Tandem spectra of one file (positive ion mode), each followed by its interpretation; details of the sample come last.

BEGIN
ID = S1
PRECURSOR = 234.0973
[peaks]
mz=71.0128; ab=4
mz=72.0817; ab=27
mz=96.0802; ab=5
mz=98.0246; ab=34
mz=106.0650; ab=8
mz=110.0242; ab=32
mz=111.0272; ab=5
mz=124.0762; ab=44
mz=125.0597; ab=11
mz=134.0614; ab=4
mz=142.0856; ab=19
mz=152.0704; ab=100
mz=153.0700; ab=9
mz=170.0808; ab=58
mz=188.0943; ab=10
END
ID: [M+H]+ of C9H15NO6; best candidate, uncertain: CC(C)C(NC(=O)C(O)CC(=O)O)C(=O)O. Likely class: Carboxylic acids and derivatives. (p = 0.68). Retention 1.1 min.
Candidates for C9H15NO6 [M+H]+, with the chance of each: CC(C)C(NC(=O)C(O)CC(=O)O)C(=O)O (0.68) | CC(C)C(O)C1(C(=O)O)NC(=O)C(O)C1O (0.05) | CC(C)C(NC(=O)CC(O)C(=O)O)C(=O)O (0.04) | something else (0.23)
Peak assignments: 170.0808 C8H12NO3+ | 152.0704 C8H10NO2+ | 142.0856 C7H12NO2+ | 125.0597 C7H9O2+ | 124.0762 C7H10NO+ | 110.0242 C5H4NO2+ | 106.0650 C7H8N+ | 96.0802 C6H10N+ | 72.0817 C4H10N+

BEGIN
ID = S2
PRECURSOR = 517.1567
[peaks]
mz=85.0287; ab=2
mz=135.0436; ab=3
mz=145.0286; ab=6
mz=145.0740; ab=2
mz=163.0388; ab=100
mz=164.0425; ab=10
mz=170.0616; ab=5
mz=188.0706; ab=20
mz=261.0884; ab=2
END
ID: [M+H]+ of C22H28O14; a weak lead is O=C(C=Cc1ccc(OC2OC(CO)C(O)C(O)C2O)c(O)c1)OC1CC(O)(C(=O)O)CC(O)C1O or something close to it. (p = 0.52). Retention 1.8 min.
Candidates for C22H28O14 [M+H]+, with the chance of each: O=C(C=Cc1ccc(OC2OC(CO)C(O)C(O)C2O)c(O)c1)OC1CC(O)(C(=O)O)CC(O)C1O (0.12) | 4-O-(4-O-glucopyranosylcaffeoyl)quinic acid, O=C(C=Cc1ccc(OC2OC(CO)C(O)C(O)C2O)c(O)c1)OC1C(O)CC(O)(C(=O)O)CC1O (0.06) | something else (0.82)
Peak assignments: 163.0388 C9H7O3+ | 145.0286 C9H5O2+

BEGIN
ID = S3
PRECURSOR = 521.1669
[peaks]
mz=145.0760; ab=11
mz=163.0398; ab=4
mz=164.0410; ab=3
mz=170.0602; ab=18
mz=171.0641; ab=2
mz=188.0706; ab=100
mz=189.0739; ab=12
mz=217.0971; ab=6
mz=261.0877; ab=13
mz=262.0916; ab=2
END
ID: Ion formula probably C26H25N4O8+. (p = 0.80). Retention 1.8 min.
Candidates for C13H12N2O4 [2M+H]+, with the chance of each: O=C(O)C1Cc2c([nH]c3ccccc23)C(C(=O)O)N1 (0.30) | something else (0.70)
Peak assignments: 261.0877 C13H13N2O4+ | 217.0971 C12H13N2O2+ | 188.0706 C11H10NO2+ | 170.0602 C11H8NO+ | 145.0760 C9H9N2+

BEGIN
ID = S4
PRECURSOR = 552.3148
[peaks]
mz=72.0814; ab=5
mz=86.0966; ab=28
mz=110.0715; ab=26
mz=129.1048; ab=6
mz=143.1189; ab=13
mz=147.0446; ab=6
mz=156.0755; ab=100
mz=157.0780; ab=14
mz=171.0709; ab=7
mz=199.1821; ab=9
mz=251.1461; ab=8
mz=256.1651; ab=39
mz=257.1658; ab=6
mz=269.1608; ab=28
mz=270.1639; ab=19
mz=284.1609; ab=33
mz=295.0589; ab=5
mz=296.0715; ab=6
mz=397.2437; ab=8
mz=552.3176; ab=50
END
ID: C25H42N7O7+; most likely C25H41N7O7 as [M+H]+. No structure assigned. Likely class: Polypeptides. (p = 0.88). Retention 3.1 min.
Peak assignments: 552.3176 C25H42N7O7+ precursor | 397.2437 C19H33N4O5+ | 295.0589 C17H11O5+ | 269.1608 C12H21N4O3+ | 256.1651 C12H22N3O3+ | 251.1461 C7H19N6O4+ | 147.0446 C9H7O2+ | 110.0715 C5H8N3+ | 86.0966 C5H12N+ | 72.0814 C4H10N+

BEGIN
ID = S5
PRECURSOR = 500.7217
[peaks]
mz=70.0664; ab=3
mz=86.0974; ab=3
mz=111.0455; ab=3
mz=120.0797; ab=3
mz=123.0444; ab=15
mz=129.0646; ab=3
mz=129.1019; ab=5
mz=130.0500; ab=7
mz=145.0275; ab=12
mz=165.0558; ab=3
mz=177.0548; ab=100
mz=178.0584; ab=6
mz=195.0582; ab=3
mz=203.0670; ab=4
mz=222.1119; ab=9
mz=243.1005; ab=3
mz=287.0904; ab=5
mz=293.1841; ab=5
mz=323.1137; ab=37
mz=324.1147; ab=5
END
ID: Fragments with one fitting formula: 130.0500 C5H8NO3+, 123.0444 C7H7O2+. Retention 3.0 min.

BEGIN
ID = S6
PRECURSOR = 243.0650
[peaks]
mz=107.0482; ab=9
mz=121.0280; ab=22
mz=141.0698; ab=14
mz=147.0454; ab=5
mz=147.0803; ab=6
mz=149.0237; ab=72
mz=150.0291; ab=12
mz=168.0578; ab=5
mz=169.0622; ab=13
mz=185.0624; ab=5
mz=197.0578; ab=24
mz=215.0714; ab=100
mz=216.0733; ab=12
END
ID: Ion formula probably C14H11O4+. May be an in-source fragment. Retention 2.7 min.

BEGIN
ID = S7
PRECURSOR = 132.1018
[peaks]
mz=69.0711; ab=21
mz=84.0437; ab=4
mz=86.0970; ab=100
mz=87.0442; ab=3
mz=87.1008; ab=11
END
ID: [M+H]+ of C6H13NO2; a weak lead is Leucine, CC(C)CC(N)C(=O)O or something close to it. Likely class: Carboxylic acids and derivatives. (p = 0.62). Retention 0.3 min.
Candidates for C6H13NO2 [M+H]+, with the chance of each: Leucine, CC(C)CC(N)C(=O)O (0.62) | Isoleucine, CCC(C)C(N)C(=O)O (0.05) | something else (0.33)
Peak assignments: 86.0970 C5H12N+ | 84.0437 C4H6NO+

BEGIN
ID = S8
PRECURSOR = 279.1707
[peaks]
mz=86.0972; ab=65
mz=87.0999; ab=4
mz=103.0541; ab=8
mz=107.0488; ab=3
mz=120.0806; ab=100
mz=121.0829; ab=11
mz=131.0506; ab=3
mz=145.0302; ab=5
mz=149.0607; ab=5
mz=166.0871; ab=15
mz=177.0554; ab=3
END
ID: [M+H]+ of C15H22N2O3; a weak lead is H-Phe-Leu-OH, CC(C)CC(NC(=O)C(N)Cc1ccccc1)C(=O)O or something close to it. Likely class: Carboxylic acids and derivatives. (p = 0.54). Retention 3.0 min.
Peak assignments: 166.0871 C9H12NO2+ | 120.0806 C8H10N+ | 103.0541 C8H7+ | 86.0972 C5H12N+

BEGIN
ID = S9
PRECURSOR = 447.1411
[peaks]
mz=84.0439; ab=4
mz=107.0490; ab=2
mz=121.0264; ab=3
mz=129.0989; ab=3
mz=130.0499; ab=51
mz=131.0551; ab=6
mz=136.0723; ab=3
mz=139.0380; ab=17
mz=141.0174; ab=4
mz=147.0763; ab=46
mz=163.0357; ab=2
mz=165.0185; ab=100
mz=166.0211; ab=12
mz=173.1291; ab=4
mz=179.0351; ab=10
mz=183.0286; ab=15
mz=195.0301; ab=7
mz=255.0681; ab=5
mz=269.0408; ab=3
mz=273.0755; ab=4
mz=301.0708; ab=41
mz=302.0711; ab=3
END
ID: Formula candidates: C22H19N6O5+ 0.11. Fragments with one fitting formula: 147.0763 C5H11N2O3+, 130.0499 C5H8NO3+. Retention 2.6 min.

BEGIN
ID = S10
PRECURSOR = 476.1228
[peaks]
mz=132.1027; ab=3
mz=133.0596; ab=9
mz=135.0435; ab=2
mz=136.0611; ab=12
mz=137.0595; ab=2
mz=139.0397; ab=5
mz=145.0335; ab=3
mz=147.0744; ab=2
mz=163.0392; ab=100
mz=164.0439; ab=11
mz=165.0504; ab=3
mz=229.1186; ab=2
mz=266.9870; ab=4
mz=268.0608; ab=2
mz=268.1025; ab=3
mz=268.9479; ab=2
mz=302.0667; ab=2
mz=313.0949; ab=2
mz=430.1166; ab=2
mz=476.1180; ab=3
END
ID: Ion formula probably C19H26NO11S+. (p = 0.86). Retention 0.4 min.
Peak assignments: 476.1180 C19H26NO11S+ precursor | 163.0392 C9H7O3+ | 139.0397 C7H7O3+ | 136.0611 C4H10NO4+

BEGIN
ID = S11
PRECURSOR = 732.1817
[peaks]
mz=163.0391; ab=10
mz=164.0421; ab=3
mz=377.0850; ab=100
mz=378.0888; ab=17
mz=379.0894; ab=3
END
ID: Ion formula probably C32H36NaO18+. What was isolated is the M+1 isotope of that ion. (p = 0.87). Retention 2.1 min.

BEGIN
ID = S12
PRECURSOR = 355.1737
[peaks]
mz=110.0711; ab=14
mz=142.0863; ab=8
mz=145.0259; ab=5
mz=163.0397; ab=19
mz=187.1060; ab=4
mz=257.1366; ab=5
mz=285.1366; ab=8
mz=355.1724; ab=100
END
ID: Fragments with one fitting formula: 142.0863 C7H12NO2+, 110.0711 C5H8N3+. Retention 3.1 min.

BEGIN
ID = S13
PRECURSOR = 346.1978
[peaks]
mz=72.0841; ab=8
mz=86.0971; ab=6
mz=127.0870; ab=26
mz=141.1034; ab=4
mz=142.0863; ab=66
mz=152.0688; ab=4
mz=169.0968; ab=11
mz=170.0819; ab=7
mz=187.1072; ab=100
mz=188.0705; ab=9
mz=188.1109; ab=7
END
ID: [M+H]+ of C15H27N3O6; a weak lead is Asp-Val-Leu, CC(C)CC(NC(=O)C(NC(=O)C(N)CC(=O)O)C(C)C)C(=O)O or something close to it. Likely class: Polypeptides. (p = 0.51). Retention 2.5 min.
Candidates for C15H27N3O6 [M+H]+, with the chance of each: Asp-Val-Leu, CC(C)CC(NC(=O)C(NC(=O)C(N)CC(=O)O)C(C)C)C(=O)O (0.18) | Asp-Val-Ile, CCC(C)C(NC(=O)C(NC(=O)C(N)CC(=O)O)C(C)C)C(=O)O (0.08) | something else (0.74)
Peak assignments: 188.0705 C11H10NO2+ | 187.1072 C8H15N2O3+ | 170.0819 C8H12NO3+ | 169.0968 C8H13N2O2+ | 142.0863 C7H12NO2+ | 127.0870 C6H11N2O+ | 86.0971 C5H12N+

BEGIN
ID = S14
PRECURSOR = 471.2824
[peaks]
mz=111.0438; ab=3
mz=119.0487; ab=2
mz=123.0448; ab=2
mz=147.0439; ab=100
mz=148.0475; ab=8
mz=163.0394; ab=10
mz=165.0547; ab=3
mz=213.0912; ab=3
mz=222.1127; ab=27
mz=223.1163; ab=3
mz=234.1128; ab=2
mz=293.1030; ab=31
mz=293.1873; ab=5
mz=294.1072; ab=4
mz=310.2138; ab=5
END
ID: C22H39N4O7+; most likely C22H38N4O7 as [M+H]+. No structure assigned. This scan alone may not settle the call. (p = 0.87). Retention 2.9 min.
Peak assignments: 293.1873 C16H25N2O3+ | 222.1127 C12H16NO3+ | 163.0394 C9H7O3+ | 147.0439 C9H7O2+

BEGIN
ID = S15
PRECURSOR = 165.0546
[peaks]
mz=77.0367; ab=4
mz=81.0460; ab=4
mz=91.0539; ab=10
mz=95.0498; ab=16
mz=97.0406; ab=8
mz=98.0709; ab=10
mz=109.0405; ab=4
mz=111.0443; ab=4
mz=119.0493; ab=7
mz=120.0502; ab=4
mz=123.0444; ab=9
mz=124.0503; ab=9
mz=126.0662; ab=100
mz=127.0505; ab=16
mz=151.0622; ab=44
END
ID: Ion formula C9H9O3+; adduct and structure open. Some main peaks are unassigned, so the spectrum may be mixed. Retention 0.4 min.

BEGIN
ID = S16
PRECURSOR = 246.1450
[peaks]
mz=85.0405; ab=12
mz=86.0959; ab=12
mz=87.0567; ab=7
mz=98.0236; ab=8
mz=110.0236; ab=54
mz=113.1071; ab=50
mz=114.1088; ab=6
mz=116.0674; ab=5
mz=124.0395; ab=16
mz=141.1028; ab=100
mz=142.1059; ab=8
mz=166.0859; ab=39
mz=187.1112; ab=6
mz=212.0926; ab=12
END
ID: [M+H]+ of C10H19N3O4; a weak lead is Asn-Leu, CC(C)CC(NC(=O)C(N)CC(N)=O)C(=O)O or something close to it. Likely class: Carboxylic acids and derivatives. (p = 0.65). Retention 0.6 min.
Candidates for C10H19N3O4 [M+H]+, with the chance of each: Asn-Leu, CC(C)CC(NC(=O)C(N)CC(N)=O)C(=O)O (0.65) | Asparaginyl-Isoleucine, CCC(C)C(NC(=O)C(N)CC(N)=O)C(=O)O (0.04) | something else (0.31)
Peak assignments: 166.0859 C9H12NO2+ | 141.1028 C7H13N2O+ | 124.0395 C6H6NO2+ | 113.1071 C6H13N2+ | 110.0236 C5H4NO2+ | 98.0236 C4H4NO2+ | 86.0959 C5H12N+ | 85.0405 C3H5N2O+

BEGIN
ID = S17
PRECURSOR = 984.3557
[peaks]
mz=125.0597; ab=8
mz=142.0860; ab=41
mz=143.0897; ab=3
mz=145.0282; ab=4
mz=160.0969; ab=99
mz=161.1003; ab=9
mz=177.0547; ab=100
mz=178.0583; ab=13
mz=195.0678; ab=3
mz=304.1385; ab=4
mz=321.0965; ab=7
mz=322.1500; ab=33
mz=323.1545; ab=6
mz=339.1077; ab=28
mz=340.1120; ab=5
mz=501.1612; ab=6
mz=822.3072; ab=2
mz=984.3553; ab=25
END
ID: Fragments with one fitting formula: 160.0969 C7H14NO3+, 125.0597 C7H9O2+. Retention 2.5 min.

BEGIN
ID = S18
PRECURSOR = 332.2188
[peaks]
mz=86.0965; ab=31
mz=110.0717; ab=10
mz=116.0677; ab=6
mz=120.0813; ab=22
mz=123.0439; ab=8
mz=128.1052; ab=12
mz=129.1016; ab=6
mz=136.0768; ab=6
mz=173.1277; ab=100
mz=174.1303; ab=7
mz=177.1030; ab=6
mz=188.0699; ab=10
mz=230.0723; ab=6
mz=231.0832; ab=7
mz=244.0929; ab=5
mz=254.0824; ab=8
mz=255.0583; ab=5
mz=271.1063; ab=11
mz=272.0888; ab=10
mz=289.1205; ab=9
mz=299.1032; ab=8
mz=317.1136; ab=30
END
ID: Ion formula probably C15H30N3O5+. (p = 0.56). Retention 3.0 min.
Candidates for C15H29N3O5 [M+H]+, with the chance of each: Ser-Leu-Leu, CC(C)CC(NC(=O)C(CC(C)C)NC(=O)C(N)CO)C(=O)O (0.15) | Ser-Ile-Ile, CCC(C)C(NC(=O)C(NC(=O)C(N)CO)C(C)CC)C(=O)O (0.10) | Ser-Ile-Leu, CCC(C)C(NC(=O)C(N)CO)C(=O)NC(CC(C)C)C(=O)O (0.10) | Thr-Val-Leu, CC(C)CC(NC(=O)C(NC(=O)C(N)C(C)O)C(C)C)C(=O)O (0.06) | Ser-Leu-Ile, CCC(C)C(NC(=O)C(CC(C)C)NC(=O)C(N)CO)C(=O)O (0.04) | something else (0.55)
Peak assignments: 177.1030 C10H13N2O+ | 173.1277 C8H17N2O2+ | 129.1016 C6H13N2O+ | 123.0439 C7H7O2+ | 120.0813 C8H10N+ | 110.0717 C5H8N3+ | 86.0965 C5H12N+

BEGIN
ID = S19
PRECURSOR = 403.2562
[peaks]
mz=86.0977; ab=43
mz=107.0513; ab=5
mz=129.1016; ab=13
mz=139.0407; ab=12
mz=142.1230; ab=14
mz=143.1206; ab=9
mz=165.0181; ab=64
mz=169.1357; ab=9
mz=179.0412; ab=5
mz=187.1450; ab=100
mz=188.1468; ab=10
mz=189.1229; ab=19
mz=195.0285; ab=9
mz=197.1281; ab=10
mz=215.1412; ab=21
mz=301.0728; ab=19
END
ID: C18H35N4O6+; most likely C18H34N4O6 as [M+H]+. No structure assigned. Retention 2.8 min.

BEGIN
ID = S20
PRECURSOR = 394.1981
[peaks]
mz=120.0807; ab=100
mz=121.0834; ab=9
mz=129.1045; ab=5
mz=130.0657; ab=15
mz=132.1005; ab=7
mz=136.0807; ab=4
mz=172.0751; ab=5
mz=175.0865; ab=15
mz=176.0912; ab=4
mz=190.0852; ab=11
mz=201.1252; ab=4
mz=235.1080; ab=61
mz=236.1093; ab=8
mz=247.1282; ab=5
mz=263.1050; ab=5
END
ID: C19H28N3O6+; most likely C19H27N3O6 as [M+H]+. No structure assigned. Likely class: Polypeptides. (p = 0.97). Retention 3.3 min.
Candidates for C19H27N3O6 [M+H]+, with the chance of each: Asp-Phe-Leu, CC(C)CC(NC(=O)C(Cc1ccccc1)NC(=O)C(N)CC(=O)O)C(=O)O (0.30) | Asp-Phe-Ile, CCC(C)C(NC(=O)C(Cc1ccccc1)NC(=O)C(N)CC(=O)O)C(=O)O (0.18) | something else (0.52)
Peak assignments: 247.1282 C10H19N2O5+ | 235.1080 C12H15N2O3+ | 190.0852 C11H12NO2+ | 175.0865 C10H11N2O+ | 172.0751 C11H10NO+ | 130.0657 C9H8N+ | 120.0807 C8H10N+

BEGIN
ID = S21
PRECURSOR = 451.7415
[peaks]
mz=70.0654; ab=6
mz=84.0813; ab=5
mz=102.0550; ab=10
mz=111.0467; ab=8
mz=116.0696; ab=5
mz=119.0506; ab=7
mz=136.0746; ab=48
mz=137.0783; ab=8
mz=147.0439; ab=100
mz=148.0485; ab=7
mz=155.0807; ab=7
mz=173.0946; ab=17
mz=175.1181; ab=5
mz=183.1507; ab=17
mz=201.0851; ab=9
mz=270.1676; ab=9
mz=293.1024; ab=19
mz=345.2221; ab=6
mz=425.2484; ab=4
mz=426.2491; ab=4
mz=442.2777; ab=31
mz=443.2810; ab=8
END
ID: Fragments with one fitting formula: 102.0550 C4H8NO2+, 84.0813 C5H10N+, 70.0654 C4H8N+. Retention 2.9 min.

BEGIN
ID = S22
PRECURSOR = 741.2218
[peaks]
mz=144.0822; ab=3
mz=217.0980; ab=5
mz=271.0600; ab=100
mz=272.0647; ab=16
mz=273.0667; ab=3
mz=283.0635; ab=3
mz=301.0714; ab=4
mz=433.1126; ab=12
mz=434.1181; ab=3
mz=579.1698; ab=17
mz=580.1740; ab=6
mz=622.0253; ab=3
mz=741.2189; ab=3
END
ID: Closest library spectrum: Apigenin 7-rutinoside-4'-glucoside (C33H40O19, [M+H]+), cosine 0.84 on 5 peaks; too weak to name it. Mass differences fit C6H10O5 to 579.1698. Retention 1.5 min.

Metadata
Organism or sample type: Solanum tuberosum
Acquired on: maXis
Preparation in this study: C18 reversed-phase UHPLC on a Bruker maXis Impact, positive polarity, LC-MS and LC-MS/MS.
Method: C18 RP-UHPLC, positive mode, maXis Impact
Dataset: Food potato 2018
Repository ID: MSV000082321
